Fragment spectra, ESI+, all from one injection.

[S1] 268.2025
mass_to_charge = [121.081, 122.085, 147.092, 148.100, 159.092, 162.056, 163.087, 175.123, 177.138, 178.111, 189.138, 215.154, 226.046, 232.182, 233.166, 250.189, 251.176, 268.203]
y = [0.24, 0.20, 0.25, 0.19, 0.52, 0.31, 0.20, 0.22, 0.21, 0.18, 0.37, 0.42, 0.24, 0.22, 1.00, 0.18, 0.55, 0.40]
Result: Likely formula C14H25N3O2 ([M+H]+, ion C14H26N3O2+). Confidence 0.83. RT 141 s.
Assigned peaks: 268.203: C14H26N3O2+ precursor; 251.176: C14H23N2O2+ loss of NH3; 233.166: C14H21N2O+ loss of H2O + NH3; 232.182: C14H22N3+ loss of 2 H2O; 215.154: C14H19N2+ loss of 2 H2O + NH3; 189.138: C12H17N2+ loss of C2H9NO2; 178.111: C10H14N2O+•; 175.123: C11H15N2+ loss of C3H11NO2; 148.100: C9H12N2+•; 147.092: C9H11N2+; 122.085: C7H10N2+•

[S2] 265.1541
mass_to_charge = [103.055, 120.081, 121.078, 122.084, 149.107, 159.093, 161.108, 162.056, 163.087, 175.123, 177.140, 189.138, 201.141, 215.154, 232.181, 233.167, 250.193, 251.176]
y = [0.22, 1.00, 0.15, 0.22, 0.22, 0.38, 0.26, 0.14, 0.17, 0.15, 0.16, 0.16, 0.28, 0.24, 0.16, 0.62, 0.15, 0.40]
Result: Likely formula C14H20N2O3 ([M+H]+, ion C14H21N2O3+). This scan alone may not settle the call. Confidence 0.87. RT 142 s.
Ranked candidates for C14H20N2O3 [M+H]+: Phenylalanylvaline, CC(C)C(NC(=O)C(N)Cc1ccccc1)C(=O)O (11%); other (89%)
Assigned peaks: 189.138: C12H17N2+ loss of C2H4O3; 177.140: C11H17N2+ loss of C3H4O3; 163.087: C9H11N2O+; 162.056: C9H8NO2+; 161.108: C10H13N2+; 159.093: C10H11N2+; 149.107: C9H13N2+; 120.081: C8H10N+; 103.055: C8H7+

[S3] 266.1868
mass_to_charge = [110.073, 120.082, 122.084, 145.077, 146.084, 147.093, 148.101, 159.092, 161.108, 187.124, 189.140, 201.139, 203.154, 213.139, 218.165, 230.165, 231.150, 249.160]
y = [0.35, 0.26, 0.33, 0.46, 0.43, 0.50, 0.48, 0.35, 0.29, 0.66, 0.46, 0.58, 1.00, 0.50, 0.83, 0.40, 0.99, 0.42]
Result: Tentative composition C14H24N3O2+. Confidence 0.56. RT 149 s.
Assigned peaks: 249.160: C14H21N2O2+ loss of NH3; 231.150: C14H19N2O+ loss of H2O + NH3; 230.165: C14H20N3+ loss of 2 H2O; 213.139: C14H17N2+ loss of 2 H2O + NH3; 203.154: C13H19N2+ loss of CH5NO2; 201.139: C13H17N2+ loss of CH7NO2; 189.140: C12H17N2+ loss of C2H7NO2; 187.124: C12H15N2+ loss of C2H9NO2; 161.108: C10H13N2+; 148.101: C9H12N2+•; 147.093: C9H11N2+; 146.084: C9H10N2+•; 145.077: C9H9N2+; 122.084: C7H10N2+•; 120.082: C8H10N+

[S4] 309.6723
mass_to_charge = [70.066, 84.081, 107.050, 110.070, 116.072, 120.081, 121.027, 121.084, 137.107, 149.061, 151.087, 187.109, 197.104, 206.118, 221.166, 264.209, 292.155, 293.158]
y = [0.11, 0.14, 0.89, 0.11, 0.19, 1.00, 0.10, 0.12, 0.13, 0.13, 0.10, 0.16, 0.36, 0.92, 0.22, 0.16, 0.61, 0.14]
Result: Fragments with one fitting formula: 107.050 C7H7O+, 84.081 C5H10N+. Formula: undetermined. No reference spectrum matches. RT 151 s.

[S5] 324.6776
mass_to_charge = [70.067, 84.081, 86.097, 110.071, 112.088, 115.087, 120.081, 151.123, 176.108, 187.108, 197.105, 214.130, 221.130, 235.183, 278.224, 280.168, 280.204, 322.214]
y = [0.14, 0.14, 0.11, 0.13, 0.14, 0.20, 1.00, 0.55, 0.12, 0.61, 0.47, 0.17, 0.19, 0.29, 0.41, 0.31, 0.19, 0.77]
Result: Fragments with one fitting formula: 120.081 C8H10N+, 115.087 C5H11N2O+, 86.097 C5H12N+, 84.081 C5H10N+. Commonly read as 120.081 (phenylalanine immonium), though other structures fit. Formula: undetermined. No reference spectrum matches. RT 153 s.

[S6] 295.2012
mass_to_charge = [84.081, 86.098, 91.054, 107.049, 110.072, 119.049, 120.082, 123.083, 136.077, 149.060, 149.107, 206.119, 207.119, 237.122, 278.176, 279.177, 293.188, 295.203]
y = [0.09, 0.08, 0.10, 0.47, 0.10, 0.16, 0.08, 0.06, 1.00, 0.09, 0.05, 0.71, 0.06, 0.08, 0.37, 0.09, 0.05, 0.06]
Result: Tentative composition C16H27N2O3+. This scan alone may not settle the call. Confidence 0.85. RT 153 s.
Assigned peaks: 295.203: C16H27N2O3+ precursor; 278.176: C16H24NO3+ loss of NH3; 206.119: C12H16NO2+ loss of C4H11NO; 149.107: C9H13N2+; 149.060: C9H9O2+; 136.077: C8H10NO+; 119.049: C8H7O+; 107.049: C7H7O+; 91.054: C7H7+; 84.081: C5H10N+

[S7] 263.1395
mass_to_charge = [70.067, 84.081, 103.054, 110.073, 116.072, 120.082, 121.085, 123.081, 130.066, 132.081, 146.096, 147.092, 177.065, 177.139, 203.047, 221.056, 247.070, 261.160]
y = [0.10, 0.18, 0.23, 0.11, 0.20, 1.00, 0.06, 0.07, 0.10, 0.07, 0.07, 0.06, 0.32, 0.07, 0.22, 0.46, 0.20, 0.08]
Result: Likely formula C14H18N2O3 ([M+H]+, ion C14H19N2O3+). Class: Carboxylic acids and derivatives. Confidence 0.81. RT 160 s.
Assigned peaks: 177.139: C11H17N2+ loss of C3H2O3; 147.092: C9H11N2+; 146.096: C10H12N+; 132.081: C9H10N+; 130.066: C9H8N+; 123.081: C8H11O+; 120.082: C8H10N+; 116.072: C5H10NO2+; 103.054: C8H7+; 84.081: C5H10N+

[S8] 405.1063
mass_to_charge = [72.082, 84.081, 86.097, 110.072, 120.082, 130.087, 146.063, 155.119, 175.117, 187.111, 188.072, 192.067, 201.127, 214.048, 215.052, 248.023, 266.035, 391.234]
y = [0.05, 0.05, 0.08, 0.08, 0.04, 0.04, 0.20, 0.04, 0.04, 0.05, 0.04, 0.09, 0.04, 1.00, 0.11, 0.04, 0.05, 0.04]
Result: [2M+Na]+ of C10H9NO3, probably (2-oxo-2,3-dihydro-1H-indol-3-yl)acetic acid, O=C(O)CC1C(O)=Nc2ccccc21. Class: Indoles and derivatives. Another ion of the same compound would help confirm this. Confidence 0.81. RT 168 s.
Assigned peaks: 214.048: C10H9NNaO3+; 192.067: C10H10NO3+; 188.072: C11H10NO2+; 84.081: C5H10N+

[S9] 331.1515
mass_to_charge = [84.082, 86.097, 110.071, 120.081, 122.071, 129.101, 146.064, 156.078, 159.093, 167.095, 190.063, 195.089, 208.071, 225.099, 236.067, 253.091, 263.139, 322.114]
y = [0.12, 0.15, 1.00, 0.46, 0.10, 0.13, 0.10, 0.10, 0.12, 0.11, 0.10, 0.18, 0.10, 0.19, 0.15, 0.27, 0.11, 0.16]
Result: Fragments with one fitting formula: 120.081 C8H10N+, 110.071 C5H8N3+, 86.097 C5H12N+. Commonly read as 120.081 (phenylalanine immonium), 110.071 (histidine immonium), though other structures fit. Candidate ion formulas, none certain: C15H19N6O3+ (77% of fragment height). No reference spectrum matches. RT 169 s.

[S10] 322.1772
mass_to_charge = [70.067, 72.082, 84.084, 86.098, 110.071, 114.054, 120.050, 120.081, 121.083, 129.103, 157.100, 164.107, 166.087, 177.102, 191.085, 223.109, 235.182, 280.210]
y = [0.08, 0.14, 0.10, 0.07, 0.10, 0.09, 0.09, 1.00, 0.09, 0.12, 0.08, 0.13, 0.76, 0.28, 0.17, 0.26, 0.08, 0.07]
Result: Tentatively Val-Gly-Phe, CC(C)C(N)C(=O)NCC(=O)NC(Cc1ccccc1)C(=O)O or a related isomer (C16H23N3O4, [M+H]+). Class: Polypeptides. Confidence 0.58. RT 179 s.
Ranked candidates for C16H23N3O4 [M+H]+: Val-Gly-Phe, CC(C)C(N)C(=O)NCC(=O)NC(Cc1ccccc1)C(=O)O (58%); other (42%)
Assigned peaks: 235.182: C14H23N2O+ loss of C2HNO3; 223.109: C11H15N2O3+ loss of C5H9NO; 166.087: C9H12NO2+; 164.107: C10H14NO+; 129.103: C6H13N2O+; 120.081: C8H10N+; 110.071: C5H8N3+

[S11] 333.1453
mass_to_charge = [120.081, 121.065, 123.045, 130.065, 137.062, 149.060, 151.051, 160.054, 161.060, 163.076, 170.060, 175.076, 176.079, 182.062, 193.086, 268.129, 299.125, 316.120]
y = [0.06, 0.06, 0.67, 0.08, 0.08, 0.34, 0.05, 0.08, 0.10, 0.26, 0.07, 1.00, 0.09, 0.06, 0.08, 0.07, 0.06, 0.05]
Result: Reads as calcium adduct ion (CaC13H27NO6+). Confidence 0.51. RT 180 s.

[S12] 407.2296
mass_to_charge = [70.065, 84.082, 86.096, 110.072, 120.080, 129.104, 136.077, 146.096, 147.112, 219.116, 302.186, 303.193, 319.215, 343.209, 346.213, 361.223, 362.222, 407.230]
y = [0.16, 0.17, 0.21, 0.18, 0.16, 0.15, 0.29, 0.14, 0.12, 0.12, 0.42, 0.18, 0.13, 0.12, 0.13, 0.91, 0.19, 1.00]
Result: Tentative composition C20H31N4O5+. Confidence 0.54. RT 181 s.
Assigned peaks: 407.230: C20H31N4O5+ precursor; 361.223: C19H29N4O3+ loss of CH2O2; 346.213: C19H28N3O3+ loss of CH3NO2; 303.193: C14H27N2O5+; 146.096: C10H12N+; 136.077: C8H10NO+; 110.072: C5H8N3+; 86.096: C5H12N+; 70.065: C4H8N+

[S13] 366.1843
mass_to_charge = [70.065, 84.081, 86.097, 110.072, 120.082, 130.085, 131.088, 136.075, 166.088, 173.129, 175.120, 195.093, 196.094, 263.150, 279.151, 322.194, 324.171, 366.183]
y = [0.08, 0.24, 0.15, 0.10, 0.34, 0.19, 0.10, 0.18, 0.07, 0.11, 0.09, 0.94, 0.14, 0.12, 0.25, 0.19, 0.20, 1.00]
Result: Fragments with one fitting formula: 173.129 C8H17N2O2+, 166.088 C9H12NO2+, 120.082 C8H10N+, 86.097 C5H12N+, 84.081 C5H10N+, 70.065 C4H8N+. Commonly read as 120.082 (phenylalanine immonium), 86.097 (leucine or isoleucine immonium), 84.081 (lysine or pipecolate immonium), though other structures fit. Formula: undetermined. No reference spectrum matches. RT 200 s.

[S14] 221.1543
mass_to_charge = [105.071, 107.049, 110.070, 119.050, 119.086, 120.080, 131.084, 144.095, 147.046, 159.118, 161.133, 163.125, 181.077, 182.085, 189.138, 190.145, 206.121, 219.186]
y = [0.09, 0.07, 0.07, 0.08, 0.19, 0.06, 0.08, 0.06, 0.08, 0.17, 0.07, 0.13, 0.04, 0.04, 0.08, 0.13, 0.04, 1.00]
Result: Tentative composition C14H21O2+. Some main peaks are unassigned, so the spectrum may be mixed. RT 206 s.

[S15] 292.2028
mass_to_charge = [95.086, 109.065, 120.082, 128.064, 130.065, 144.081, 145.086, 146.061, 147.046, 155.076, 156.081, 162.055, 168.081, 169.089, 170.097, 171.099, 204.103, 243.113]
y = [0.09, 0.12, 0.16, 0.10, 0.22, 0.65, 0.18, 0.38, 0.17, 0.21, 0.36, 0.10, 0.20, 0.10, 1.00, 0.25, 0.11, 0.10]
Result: Tentative composition C16H26N3O2+. RT 210 s.

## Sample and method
Source: Mus musculus
Instrument: maXis
Preparation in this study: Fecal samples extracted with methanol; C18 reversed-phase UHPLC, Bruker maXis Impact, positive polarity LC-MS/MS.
Material: feces
Method: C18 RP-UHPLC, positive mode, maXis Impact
Extract: methanol
Title: SEED Mouse Fecal
